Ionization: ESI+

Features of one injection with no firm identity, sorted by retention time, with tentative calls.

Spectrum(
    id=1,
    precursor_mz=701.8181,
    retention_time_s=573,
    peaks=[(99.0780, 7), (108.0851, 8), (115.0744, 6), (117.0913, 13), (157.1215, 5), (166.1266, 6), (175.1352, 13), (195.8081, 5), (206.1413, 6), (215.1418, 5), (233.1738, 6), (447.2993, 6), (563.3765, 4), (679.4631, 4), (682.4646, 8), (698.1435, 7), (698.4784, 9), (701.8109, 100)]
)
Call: Small ions: 117.0913 C6H13O2+.

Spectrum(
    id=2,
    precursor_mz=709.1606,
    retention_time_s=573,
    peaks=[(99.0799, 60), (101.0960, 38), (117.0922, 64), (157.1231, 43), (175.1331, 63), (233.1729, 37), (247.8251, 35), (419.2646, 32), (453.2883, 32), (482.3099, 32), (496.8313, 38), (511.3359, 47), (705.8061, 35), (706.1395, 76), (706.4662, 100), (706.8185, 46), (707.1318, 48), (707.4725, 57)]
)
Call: Small ions: 101.0960 C6H13O+.

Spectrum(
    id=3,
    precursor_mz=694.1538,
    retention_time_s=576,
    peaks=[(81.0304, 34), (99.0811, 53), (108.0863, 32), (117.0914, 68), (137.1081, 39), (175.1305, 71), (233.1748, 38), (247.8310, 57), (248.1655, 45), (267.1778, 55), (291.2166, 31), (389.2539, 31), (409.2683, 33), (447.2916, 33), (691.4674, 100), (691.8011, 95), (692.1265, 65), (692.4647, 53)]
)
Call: Small ions: 117.0914 C6H13O2+.

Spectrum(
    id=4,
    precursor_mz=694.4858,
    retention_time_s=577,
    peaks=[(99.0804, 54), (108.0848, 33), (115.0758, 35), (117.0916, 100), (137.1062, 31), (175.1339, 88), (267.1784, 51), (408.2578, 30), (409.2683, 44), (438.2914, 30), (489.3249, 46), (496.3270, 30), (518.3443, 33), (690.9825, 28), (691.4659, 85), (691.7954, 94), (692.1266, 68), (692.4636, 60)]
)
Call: Small ions: 115.0758 C6H11O2+, 99.0804 C6H11O+.

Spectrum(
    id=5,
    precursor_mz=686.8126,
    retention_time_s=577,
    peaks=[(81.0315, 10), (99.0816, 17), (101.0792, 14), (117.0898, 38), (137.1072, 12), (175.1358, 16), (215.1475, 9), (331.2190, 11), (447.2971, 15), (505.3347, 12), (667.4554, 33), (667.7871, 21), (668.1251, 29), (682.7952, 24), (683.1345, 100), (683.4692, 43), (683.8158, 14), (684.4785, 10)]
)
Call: Small ions: 137.1072 C8H13N2+.

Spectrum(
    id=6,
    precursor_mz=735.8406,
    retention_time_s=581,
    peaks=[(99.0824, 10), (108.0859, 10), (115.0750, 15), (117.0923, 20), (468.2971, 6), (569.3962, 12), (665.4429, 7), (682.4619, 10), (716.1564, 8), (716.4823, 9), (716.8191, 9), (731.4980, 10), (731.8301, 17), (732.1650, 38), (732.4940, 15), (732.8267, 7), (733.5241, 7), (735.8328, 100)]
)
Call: Small ions: 115.0750 C6H11O2+.

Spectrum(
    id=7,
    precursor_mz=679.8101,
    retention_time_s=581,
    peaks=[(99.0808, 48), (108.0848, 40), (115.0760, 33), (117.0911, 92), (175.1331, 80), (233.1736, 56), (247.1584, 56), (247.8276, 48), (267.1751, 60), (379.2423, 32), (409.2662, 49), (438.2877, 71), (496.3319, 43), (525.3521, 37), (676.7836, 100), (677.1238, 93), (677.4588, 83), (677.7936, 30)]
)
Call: Small ions: 117.0911 C6H13O2+, 99.0808 C6H11O+.

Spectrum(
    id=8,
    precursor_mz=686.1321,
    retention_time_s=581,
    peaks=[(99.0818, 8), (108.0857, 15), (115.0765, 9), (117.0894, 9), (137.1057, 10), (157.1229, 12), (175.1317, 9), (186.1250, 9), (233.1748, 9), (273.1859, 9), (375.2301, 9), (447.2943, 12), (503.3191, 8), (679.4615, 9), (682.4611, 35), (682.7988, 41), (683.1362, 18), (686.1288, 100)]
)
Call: Not annotated.

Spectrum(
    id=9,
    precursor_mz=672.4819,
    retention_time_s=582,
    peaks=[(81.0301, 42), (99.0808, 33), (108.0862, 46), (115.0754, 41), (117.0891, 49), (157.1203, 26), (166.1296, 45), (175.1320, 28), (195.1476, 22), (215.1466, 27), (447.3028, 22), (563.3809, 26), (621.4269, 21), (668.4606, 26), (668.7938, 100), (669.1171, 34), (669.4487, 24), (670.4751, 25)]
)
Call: Small ions: 115.0754 C6H11O2+, 99.0808 C6H11O+.

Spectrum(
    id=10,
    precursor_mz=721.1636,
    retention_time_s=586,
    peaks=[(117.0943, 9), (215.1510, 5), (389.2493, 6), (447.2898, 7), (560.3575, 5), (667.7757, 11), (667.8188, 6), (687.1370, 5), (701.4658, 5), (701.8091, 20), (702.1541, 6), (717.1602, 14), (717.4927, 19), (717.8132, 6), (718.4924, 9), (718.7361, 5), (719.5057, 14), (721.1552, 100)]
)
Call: No confident match or formula.

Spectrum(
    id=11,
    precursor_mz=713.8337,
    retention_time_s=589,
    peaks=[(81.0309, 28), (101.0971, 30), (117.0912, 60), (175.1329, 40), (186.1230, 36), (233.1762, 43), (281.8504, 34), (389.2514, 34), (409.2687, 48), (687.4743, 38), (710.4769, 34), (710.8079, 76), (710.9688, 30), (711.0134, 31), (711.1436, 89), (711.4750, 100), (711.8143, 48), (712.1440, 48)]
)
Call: Small ions: 117.0912 C6H13O2+.

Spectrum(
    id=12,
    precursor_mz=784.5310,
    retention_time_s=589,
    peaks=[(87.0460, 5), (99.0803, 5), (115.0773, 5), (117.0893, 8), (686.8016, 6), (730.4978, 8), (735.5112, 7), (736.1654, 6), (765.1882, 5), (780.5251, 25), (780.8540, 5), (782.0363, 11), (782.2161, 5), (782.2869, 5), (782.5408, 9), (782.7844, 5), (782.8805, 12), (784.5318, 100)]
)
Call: Losses from the precursor: 3 H2O to 730.4978. Small ions: 99.0803 C6H11O+.

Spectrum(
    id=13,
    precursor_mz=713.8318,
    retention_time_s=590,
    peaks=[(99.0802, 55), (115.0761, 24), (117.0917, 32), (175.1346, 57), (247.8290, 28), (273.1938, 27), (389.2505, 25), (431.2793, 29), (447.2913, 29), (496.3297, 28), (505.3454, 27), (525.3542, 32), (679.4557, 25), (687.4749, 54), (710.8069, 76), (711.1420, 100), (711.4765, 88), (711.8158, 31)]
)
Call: Small ions: 99.0802 C6H11O+.

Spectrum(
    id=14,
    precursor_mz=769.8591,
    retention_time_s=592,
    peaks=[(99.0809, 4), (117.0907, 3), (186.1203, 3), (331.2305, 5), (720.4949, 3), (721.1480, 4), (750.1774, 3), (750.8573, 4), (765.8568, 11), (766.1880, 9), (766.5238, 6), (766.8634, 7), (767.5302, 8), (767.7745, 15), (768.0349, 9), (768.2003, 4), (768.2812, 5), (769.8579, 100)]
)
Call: Small ions: 117.0907 C6H13O2+, 99.0809 C6H11O+.

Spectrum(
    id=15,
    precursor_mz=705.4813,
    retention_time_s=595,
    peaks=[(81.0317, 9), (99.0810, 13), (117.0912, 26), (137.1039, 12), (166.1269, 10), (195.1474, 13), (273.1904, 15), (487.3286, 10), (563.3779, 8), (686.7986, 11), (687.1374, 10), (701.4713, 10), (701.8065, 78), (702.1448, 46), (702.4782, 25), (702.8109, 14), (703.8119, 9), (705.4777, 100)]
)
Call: Small ions: 117.0912 C6H13O2+, 99.0810 C6H11O+.
